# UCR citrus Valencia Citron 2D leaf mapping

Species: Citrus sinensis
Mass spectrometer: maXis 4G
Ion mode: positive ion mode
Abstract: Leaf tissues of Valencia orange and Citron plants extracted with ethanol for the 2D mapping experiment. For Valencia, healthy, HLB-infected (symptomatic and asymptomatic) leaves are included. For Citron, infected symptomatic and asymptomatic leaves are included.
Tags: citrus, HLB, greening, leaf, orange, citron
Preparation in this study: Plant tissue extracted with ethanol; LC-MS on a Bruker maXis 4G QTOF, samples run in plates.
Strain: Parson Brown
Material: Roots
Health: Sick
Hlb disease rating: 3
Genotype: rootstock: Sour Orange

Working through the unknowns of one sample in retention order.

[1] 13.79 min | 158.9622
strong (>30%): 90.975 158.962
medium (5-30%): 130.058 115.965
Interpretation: Reads as salt cluster ion (C2H2O4Na3+). This scan alone may not settle the call. Estimated probability 0.95.

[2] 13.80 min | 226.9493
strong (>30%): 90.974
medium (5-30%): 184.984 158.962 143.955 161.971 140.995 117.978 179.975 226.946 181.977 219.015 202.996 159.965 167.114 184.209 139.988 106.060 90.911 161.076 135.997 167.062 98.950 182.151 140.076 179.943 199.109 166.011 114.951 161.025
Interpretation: Reads as inorganic or metal-containing ion. This scan alone may not settle the call. Estimated probability 0.77.

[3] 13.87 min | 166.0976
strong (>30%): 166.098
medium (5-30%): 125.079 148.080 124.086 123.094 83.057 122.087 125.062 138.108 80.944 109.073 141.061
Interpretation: Tentative composition C8H12N3O+. This scan alone may not settle the call.

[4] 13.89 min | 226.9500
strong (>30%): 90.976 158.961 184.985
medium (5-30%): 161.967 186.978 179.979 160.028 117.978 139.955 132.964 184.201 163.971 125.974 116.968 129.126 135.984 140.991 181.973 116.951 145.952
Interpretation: Reads as inorganic or metal-containing ion. Estimated probability 0.80.

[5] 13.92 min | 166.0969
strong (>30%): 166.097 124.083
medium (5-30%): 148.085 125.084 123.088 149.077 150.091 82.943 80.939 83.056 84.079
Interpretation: Ion formula C8H12N3O+; adduct and structure open. This scan alone may not settle the call.

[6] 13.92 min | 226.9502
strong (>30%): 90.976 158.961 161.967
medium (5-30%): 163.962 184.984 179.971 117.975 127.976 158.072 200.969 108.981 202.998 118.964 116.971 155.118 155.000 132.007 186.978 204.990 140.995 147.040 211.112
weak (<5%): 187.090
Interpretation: Reads as inorganic or metal-containing ion. This scan alone may not settle the call. Estimated probability 0.78.

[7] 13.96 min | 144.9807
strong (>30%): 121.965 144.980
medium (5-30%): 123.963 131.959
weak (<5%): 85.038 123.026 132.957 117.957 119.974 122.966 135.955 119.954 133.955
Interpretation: Reads as inorganic or metal-containing ion. Estimated probability 0.80.

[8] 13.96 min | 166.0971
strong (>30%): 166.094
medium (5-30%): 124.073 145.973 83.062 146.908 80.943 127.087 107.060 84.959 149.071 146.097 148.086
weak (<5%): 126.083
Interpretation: Mass differences fit NH3 to 149.071, H2O to 148.086. By mass alone: 83.062 C4H7N2+.

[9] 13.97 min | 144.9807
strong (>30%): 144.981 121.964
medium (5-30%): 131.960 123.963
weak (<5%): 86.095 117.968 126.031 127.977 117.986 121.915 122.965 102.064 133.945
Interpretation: Reads as inorganic or metal-containing ion. Estimated probability 0.80.

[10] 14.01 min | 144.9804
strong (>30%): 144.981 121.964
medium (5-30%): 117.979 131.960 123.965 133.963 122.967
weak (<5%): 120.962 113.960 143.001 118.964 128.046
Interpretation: Reads as inorganic or metal-containing ion. Estimated probability 0.80.

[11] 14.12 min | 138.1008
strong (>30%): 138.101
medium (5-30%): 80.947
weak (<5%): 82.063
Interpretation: Tentative composition C7H12N3+. This scan alone may not settle the call.

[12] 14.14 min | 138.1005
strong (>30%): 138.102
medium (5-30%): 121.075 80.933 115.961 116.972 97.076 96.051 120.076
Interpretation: Tentative composition C7H12N3+.

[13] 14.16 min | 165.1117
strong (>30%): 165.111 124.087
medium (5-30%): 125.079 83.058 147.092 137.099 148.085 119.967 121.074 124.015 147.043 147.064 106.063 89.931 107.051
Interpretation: Ion formula C8H13N4+; adduct and structure open. This scan alone may not settle the call.

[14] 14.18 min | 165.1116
strong (>30%): 165.112 [precursor] 124.085 [C6H10N3+ loss of C2H3N]
medium (5-30%): 83.061 [C4H7N2+ loss of C4H6N2] 125.082 [C5H9N4+ loss of C3H4] 148.090 150.087 145.953 80.946 135.088 141.073
weak (<5%): 107.059 [C6H7N2+ loss of C2H6N2] 123.087 96.079 [C6H10N+ loss of C2H3N3] 148.065 107.966 122.071 [C6H8N3+ loss of C2H5N] 119.985
Interpretation: Tentative composition C8H13N4+. This scan alone may not settle the call. Estimated probability 0.88.

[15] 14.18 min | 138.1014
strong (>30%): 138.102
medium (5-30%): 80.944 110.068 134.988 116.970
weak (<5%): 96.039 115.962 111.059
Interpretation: Ion formula C7H12N3+; adduct and structure open. This scan alone may not settle the call.

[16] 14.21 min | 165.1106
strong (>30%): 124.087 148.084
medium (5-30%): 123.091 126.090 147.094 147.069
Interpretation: Candidate ion formulas, none certain: C6H14N4Na+ (74% of fragment height). Mass differences fit NH3 to 148.084.
